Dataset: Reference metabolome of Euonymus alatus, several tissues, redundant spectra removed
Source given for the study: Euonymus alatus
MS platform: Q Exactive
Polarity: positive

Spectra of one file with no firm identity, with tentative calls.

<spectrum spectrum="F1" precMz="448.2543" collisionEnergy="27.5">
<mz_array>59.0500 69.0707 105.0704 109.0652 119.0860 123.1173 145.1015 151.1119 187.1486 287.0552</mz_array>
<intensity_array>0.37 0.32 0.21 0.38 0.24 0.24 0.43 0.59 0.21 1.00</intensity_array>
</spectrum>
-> Small ions: 151.1119 C10H15O+, 145.1015 C11H13+, 123.1173 C9H15+, 119.0860 C9H11+, 109.0652 C7H9O+, 105.0704 C8H9+, 69.0707 C5H9+. Formula: undetermined. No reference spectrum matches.

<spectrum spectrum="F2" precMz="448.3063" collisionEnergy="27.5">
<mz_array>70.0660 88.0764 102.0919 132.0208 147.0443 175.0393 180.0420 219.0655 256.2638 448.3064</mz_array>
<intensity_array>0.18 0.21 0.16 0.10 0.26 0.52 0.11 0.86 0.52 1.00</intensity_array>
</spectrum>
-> Tentative composition C26H42NO5+.
Assigned peaks: 70.0660: C4H8N+; 88.0764: C4H10NO+; 102.0919: C5H12NO+; 147.0443: C9H7O2+; 175.0393: C10H7O3+; 180.0420: C9H8O4+•; 219.0655: C12H11O4+; 256.2638: C16H34NO+; 448.3064: C26H42NO5+ (precursor)

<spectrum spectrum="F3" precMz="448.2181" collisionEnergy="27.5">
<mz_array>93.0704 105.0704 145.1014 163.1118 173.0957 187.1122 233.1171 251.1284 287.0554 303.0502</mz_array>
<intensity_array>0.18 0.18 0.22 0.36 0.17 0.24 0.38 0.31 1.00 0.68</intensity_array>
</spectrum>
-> Likely formula C20H30O10 ([M+NH4]+, ion C20H34NO10+).
Possible structures for C20H30O10 [M+NH4]+ (probability): CC(C=CC(=O)O)=CC=CCC(OC1OC(CO)C(O)C(O)C1O)C(C)CC(=O)O, p=0.44; something else, p=0.56
Assigned peaks: 93.0704: C7H9+; 105.0704: C8H9+; 145.1014: C11H13+; 163.1118: C11H15O+; 173.0957: C12H13O+; 187.1122: C13H15O+; 233.1171: C14H17O3+; 251.1284: C14H19O4+

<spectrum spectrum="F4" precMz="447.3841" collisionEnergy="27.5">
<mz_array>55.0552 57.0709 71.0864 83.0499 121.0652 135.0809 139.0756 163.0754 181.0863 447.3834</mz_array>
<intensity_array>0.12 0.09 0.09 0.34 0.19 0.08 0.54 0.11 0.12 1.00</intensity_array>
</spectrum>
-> Likely formula C29H50O3 ([M+H]+, ion C29H51O3+).
Possible structures for C29H50O3 [M+H]+ (probability): CC1=C(C)C(=O)C2(CCC(C)CCCC(C)CCCC(C)CCCC(C)C)OC2(C)C1=O, p=0.11; Tocopherylquinone, CC1=C(C)C(=O)C(CCC(C)(O)CCCC(C)CCCC(C)CCCC(C)C)=C(C)C1=O, p=0.08; CC1=C(C)C2=C(CCC(C)(CCCC(C)CCCC(C)CCCC(C)C)O2)C(C)(O)C1=O, p=0.05; something else, p=0.76
Assigned peaks: 55.0552: C4H7+; 57.0709: C4H9+; 71.0864: C5H11+; 83.0499: C5H7O+; 121.0652: C8H9O+; 135.0809: C9H11O+; 139.0756: C8H11O2+; 163.0754: C10H11O2+; 181.0863: C10H13O3+; 447.3834: C29H51O3+ (precursor)

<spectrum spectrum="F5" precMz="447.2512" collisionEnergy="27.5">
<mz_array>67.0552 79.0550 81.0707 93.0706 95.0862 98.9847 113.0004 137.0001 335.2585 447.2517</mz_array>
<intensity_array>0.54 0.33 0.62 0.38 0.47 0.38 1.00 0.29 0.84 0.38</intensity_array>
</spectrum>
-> Tentative composition C22H40O7P+.
Possible structures for C22H39O7P [M+H]+ (probability): CCC=CCC=CCC=CCCCCCCCC(=O)OCC(O)COP(=O)(O)OC (in silico), p=0.17; something else, p=0.83
Assigned peaks: 67.0552: C5H7+; 79.0550: C6H7+; 81.0707: C6H9+; 93.0706: C7H9+; 95.0862: C7H11+; 98.9847: H4O4P+; 113.0004: CH6O4P+; 137.0001: C3H6O4P+; 335.2585: C21H35O3+; 447.2517: C22H40O7P+ (precursor)

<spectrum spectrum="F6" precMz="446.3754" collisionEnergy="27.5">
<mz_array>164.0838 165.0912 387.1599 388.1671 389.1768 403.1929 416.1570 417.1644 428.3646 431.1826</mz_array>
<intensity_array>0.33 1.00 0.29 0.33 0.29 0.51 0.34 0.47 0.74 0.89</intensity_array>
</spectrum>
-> Precursor loses H2O to 428.3646. Formula: undetermined. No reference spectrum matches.

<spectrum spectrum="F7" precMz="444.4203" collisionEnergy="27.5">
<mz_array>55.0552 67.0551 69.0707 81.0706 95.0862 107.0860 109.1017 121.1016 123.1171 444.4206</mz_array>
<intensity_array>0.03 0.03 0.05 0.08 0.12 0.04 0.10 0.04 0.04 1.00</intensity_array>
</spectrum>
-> Likely formula C30H50O ([M+NH4]+, ion C30H54NO+).
Assigned peaks: 55.0552: C4H7+; 67.0551: C5H7+; 69.0707: C5H9+; 81.0706: C6H9+; 95.0862: C7H11+; 107.0860: C8H11+; 109.1017: C8H13+; 121.1016: C9H13+; 123.1171: C9H15+; 444.4206: C30H54NO+ (precursor)

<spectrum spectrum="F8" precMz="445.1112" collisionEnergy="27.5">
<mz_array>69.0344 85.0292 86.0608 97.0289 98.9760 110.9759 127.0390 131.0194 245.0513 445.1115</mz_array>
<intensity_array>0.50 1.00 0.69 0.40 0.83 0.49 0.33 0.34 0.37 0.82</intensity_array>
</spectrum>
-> Small ions: 127.0390 C6H7O3+, 97.0289 C5H5O2+, 86.0608 C4H8NO+, 85.0292 C4H5O2+. Formula: undetermined. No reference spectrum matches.

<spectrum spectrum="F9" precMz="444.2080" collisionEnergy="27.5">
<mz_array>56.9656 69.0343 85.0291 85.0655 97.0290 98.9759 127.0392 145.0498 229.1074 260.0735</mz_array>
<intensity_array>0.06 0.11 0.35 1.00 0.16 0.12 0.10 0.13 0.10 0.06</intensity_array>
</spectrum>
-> Small ions: 127.0392 C6H7O3+, 97.0290 C5H5O2+, 85.0655 C5H9O+, 85.0291 C4H5O2+. Formula: undetermined. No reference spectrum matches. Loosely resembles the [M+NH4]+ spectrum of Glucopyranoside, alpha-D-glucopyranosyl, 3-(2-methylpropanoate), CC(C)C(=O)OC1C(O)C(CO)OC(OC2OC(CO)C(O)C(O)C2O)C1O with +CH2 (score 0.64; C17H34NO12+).

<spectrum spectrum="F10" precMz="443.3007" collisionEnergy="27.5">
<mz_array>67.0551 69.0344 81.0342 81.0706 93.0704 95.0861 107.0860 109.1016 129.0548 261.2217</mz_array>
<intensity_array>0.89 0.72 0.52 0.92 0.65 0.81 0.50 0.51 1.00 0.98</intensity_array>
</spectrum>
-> Tentatively the lipid FA 18:3 ester of mannitol (C24H42O7, [M+H]+).
Assigned peaks: 67.0551: C5H7+; 69.0344: C4H5O+; 81.0342: C5H5O+; 81.0706: C6H9+; 93.0704: C7H9+; 95.0861: C7H11+; 107.0860: C8H11+; 109.1016: C8H13+; 129.0548: C6H9O3+; 261.2217: C18H29O+

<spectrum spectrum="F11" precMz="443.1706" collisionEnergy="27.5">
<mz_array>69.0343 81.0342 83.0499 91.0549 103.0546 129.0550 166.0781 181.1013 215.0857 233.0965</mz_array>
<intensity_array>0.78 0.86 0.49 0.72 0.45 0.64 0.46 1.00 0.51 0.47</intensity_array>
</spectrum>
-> Tentative formulas, best first: C24H27O8+ (82% of fragment height). If right, neutral C24H26O8, [M+H]+. If C24H27O8+: peaks explained: 233.0965 C17H13O+, 215.0857 C17H11+, 181.1013 C14H13+, 129.0550 C6H9O3+, 103.0546 C8H7+, 91.0549 C7H7+, 83.0499 C5H7O+, 81.0342 C5H5O+, 69.0343 C4H5O+. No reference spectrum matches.

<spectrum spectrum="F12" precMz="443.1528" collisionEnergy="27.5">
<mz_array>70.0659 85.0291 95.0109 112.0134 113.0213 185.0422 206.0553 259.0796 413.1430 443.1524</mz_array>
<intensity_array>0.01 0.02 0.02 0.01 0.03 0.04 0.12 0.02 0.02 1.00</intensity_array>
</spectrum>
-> Precursor loses CH2O to 413.1430. Small ions: 85.0291 C4H5O2+, 70.0659 C4H8N+. Formula: undetermined. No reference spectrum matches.

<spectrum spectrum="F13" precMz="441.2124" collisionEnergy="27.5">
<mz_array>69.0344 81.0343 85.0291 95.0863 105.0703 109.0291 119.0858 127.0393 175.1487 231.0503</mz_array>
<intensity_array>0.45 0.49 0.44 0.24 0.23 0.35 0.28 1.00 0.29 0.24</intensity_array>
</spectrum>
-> Small ions: 127.0393 C6H7O3+, 119.0858 C9H11+, 109.0291 C6H5O2+, 105.0703 C8H9+, 95.0863 C7H11+, 85.0291 C4H5O2+, 81.0343 C5H5O+. Formula: undetermined. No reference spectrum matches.

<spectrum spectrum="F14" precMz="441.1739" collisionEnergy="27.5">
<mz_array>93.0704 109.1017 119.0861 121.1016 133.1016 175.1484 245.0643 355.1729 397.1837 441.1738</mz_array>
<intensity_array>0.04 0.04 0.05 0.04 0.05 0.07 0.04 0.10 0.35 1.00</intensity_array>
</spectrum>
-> Tentative composition C19H30NaO10+. This spectrum alone may not be enough to confirm it.
Assigned peaks: 93.0704: C7H9+; 109.1017: C8H13+; 119.0861: C9H11+; 121.1016: C9H13+; 133.1016: C10H13+; 175.1484: C13H19+; 245.0643: C8H14NaO7+; 355.1729: C16H28NaO7+ (C3H2O3 lost); 397.1837: C18H30NaO8+ (CO2 lost); 441.1738: C19H30NaO10+ (precursor)

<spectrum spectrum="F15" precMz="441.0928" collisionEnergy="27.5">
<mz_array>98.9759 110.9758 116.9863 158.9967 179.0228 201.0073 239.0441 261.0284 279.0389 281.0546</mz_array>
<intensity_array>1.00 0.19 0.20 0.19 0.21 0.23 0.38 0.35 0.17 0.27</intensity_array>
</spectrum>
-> Precursor loses C12H20O10 to 116.9863. Formula: undetermined. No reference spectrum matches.
